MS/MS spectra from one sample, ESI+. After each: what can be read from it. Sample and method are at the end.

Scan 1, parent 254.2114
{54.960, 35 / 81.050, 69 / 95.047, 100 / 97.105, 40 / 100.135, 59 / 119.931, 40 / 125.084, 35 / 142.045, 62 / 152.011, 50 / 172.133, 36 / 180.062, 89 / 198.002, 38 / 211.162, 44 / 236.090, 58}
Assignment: Tentative composition C15H28NO2+. Retention 11.4 min.

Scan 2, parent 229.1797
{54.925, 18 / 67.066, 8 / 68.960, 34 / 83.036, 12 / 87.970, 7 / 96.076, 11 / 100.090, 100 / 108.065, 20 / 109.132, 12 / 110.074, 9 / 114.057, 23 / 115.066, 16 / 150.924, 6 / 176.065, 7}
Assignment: Tentative composition C13H25O3+. Much of the strong signal is not assigned to this ion. Retention 11.4 min.

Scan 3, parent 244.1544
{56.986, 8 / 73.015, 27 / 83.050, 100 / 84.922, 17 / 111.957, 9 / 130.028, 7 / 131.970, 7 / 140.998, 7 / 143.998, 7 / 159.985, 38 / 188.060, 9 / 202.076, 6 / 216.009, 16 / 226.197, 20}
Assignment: Tentative composition C12H22NO4+. Retention 11.4 min.

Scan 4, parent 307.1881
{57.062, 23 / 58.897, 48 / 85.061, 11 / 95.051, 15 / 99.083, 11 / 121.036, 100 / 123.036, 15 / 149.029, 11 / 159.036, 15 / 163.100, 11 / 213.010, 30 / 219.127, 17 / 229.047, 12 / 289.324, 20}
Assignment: Formula: undetermined. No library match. Retention 11.4 min.

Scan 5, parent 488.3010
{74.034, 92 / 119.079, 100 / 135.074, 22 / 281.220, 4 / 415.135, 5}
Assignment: Tentative composition C28H42NO6+. This scan alone may not settle the call. Retention 11.4 min.

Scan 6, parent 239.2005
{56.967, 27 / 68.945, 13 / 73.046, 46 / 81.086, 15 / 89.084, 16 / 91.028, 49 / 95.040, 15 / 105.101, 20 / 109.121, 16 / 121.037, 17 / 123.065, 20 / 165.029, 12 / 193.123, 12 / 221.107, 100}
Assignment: Tentative composition C15H27O2+. Much of the strong signal is not assigned to this ion. Retention 11.4 min.

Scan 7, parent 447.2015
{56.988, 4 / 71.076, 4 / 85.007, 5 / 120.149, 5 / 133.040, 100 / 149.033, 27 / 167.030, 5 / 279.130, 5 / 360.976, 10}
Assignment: Tentative composition C24H31O8+. This scan alone may not settle the call. Much of the strong signal is not assigned to this ion. Retention 11.5 min.

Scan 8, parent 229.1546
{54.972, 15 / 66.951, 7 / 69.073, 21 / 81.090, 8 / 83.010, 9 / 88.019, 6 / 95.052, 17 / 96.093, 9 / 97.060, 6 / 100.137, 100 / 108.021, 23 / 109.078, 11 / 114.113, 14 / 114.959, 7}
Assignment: Tentative composition C11H21N2O3+. This scan alone may not settle the call. Much of the strong signal is not assigned to this ion. Retention 11.5 min.

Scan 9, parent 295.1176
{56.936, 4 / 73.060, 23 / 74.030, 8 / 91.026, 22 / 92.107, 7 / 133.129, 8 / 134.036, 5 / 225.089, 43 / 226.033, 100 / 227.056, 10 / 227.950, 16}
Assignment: Likely siloxane background ion. This scan alone may not settle the call. (p = 0.93). Retention 11.5 min.

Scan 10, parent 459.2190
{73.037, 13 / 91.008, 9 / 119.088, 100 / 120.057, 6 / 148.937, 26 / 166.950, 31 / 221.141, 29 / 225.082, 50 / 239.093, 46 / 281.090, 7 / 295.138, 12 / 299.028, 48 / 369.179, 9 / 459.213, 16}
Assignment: Likely siloxane background ion. This scan alone may not settle the call. (p = 0.93). Retention 11.5 min.

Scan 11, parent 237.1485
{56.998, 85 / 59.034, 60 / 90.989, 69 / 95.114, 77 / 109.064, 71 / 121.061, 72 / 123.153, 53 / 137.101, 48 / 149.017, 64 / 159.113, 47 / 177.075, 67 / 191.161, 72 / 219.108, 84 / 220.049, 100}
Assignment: Tentative composition C14H21O3+. Much of the strong signal is not assigned to this ion. Retention 11.5 min.

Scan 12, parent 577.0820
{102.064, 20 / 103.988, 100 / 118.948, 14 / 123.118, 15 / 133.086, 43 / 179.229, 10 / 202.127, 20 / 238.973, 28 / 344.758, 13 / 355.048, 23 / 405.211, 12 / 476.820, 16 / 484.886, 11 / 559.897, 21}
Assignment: Formula: undetermined. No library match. Retention 11.5 min.

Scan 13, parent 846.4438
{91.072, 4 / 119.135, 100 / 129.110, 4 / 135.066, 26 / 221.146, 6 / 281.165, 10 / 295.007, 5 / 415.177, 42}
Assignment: Tentative composition C48H64NO12+. This ion alone may not settle the call. Much of the strong signal is not assigned to this ion. Retention 11.5 min.

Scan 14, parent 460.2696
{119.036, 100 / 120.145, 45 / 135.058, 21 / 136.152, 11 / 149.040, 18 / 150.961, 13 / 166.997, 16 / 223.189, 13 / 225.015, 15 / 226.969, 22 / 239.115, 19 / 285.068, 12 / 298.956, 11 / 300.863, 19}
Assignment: Tentative composition C26H38NO6+. Much of the strong signal is not assigned to this ion. Retention 11.5 min.

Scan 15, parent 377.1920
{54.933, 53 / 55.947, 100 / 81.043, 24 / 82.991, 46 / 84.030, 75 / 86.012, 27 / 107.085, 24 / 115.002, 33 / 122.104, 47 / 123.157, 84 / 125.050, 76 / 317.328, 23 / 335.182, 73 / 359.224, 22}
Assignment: Formula: undetermined. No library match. Retention 11.5 min.

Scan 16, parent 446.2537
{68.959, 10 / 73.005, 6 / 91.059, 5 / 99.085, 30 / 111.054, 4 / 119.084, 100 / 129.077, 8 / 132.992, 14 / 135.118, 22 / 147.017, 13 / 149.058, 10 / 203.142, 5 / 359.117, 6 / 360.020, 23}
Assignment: Composition C25H36NO6+; not identified further. This scan alone may not settle the call. Retention 11.5 min.

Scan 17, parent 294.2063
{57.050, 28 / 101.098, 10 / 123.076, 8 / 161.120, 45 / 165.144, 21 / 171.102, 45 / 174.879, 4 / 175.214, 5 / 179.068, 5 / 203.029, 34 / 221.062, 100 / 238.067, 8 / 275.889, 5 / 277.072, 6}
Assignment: Tentative composition C17H28NO3+. Much of the strong signal is not assigned to this ion. Retention 11.5 min.

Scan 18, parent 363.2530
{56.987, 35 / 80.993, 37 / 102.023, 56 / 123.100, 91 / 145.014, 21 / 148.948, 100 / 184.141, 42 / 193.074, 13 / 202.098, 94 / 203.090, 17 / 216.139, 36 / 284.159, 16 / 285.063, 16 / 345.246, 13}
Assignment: Tentative composition C22H35O4+. Much of the strong signal is not assigned to this ion. Retention 11.5 min.

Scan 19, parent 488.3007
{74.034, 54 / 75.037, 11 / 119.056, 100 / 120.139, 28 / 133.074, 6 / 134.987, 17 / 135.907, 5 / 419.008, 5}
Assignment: Tentative composition C28H42NO6+. This scan alone may not settle the call. Much of the strong signal is not assigned to this ion. Retention 11.5 min.

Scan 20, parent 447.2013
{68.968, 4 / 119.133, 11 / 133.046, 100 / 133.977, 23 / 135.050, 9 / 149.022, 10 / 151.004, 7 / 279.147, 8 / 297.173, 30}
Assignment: Tentative composition C24H31O8+. This scan alone may not settle the call. Much of the strong signal is not assigned to this ion. Retention 11.5 min.

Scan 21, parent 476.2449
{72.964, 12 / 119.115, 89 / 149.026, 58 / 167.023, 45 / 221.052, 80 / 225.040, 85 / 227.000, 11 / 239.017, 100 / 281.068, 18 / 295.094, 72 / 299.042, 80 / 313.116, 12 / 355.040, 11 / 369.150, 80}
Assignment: Likely siloxane background ion. This scan alone may not settle the call. (p = 0.93). Retention 11.5 min.

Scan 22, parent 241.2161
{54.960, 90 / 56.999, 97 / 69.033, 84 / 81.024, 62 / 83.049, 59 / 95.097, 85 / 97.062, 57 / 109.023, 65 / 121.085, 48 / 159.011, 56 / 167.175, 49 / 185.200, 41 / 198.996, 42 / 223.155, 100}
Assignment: Peaks explained: 83.049 C5H7O+, 69.033 C4H5O+. Tentative composition C15H29O2+. Much of the strong signal is not assigned to this ion. Retention 11.5 min.

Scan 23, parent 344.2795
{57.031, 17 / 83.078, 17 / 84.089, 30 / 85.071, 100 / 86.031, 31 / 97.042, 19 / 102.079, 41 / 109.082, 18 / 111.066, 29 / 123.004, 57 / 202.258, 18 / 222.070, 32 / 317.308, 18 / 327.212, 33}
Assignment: Tentative composition C19H38NO4+. This scan alone may not settle the call. Much of the strong signal is not assigned to this ion. Retention 11.5 min.

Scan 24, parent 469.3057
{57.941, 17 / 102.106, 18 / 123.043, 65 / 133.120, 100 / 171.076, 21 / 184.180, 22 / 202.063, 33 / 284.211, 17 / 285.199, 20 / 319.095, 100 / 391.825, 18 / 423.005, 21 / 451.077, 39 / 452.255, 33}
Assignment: Fragment formulas: 171.076 C7H11N2O3+, 123.043 C7H7O2+. Tentative composition C28H41N2O4+. Retention 11.5 min.

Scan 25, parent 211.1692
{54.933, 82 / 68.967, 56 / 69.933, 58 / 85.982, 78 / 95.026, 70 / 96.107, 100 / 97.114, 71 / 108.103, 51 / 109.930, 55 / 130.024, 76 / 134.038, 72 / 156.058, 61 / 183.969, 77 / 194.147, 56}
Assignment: Tentative composition C13H23O2+. Much of the strong signal is not assigned to this ion. Retention 11.5 min.

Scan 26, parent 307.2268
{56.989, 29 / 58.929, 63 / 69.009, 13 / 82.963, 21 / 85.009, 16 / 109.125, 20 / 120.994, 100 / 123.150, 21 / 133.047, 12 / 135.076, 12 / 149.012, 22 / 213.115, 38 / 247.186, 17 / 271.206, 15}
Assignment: Mass differences fit 2 H2O to 271.206. Tentative composition C19H31O3+. Much of the strong signal is not assigned to this ion. Retention 11.5 min.

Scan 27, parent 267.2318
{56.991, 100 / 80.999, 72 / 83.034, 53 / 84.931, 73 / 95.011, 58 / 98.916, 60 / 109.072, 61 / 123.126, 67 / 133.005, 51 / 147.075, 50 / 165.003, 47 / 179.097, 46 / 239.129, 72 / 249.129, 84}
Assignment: Tentative composition C17H31O2+. Much of the strong signal is not assigned to this ion. Retention 11.5 min.

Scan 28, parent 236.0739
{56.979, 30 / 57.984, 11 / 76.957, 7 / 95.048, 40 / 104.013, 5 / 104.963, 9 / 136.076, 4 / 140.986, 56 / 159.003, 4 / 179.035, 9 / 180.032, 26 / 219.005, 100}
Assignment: Composition C12H14NO2S+; not identified further. This scan alone may not settle the call. Much of the strong signal is not assigned to this ion. Retention 11.5 min.

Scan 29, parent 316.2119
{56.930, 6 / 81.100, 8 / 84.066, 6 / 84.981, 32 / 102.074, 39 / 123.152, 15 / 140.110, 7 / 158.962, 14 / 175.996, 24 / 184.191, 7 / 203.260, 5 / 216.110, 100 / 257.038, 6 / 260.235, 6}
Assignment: Tentative composition C16H30NO5+. This scan alone may not settle the call. Much of the strong signal is not assigned to this ion. Retention 11.5 min.

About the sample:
Source: Homo sapiens
MS platform: Orbitrap Eclipse
Study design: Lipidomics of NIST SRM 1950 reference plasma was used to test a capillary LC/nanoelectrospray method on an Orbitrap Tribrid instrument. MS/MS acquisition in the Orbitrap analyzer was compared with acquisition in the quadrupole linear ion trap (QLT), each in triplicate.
This injection: material: plasma (NIST SRM 1950 reference material); method: MS/MS in quadrupole linear ion trap
Data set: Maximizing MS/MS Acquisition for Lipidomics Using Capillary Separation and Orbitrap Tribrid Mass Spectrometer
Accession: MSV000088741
